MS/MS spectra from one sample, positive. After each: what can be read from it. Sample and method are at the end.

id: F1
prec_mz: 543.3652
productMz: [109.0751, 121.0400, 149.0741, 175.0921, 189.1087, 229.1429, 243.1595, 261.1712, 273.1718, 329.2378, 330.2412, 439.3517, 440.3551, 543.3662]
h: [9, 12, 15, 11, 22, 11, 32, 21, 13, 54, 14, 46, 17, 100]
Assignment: No annotation. RT 5.2 min.

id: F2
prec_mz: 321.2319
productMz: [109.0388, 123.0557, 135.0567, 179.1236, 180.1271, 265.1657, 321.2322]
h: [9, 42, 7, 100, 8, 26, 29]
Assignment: Fragments with one fitting formula: 109.0388 C5H5N2O+. RT 5.1 min.

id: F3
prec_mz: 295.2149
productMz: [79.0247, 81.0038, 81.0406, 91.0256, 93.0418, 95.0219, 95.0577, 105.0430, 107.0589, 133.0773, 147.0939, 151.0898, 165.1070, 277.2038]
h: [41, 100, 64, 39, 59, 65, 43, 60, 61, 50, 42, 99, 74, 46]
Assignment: Losses from the precursor: H2O to 277.2038. RT 5.2 min.

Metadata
Organism: Fomitopsis maunceae
Mass spectrometer: impact HD
Sample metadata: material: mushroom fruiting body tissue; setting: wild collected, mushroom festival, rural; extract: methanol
Project: Mount Pisgah Mushrooms 2019 Samples
Keywords: Mushrooms, Mount Pisgah
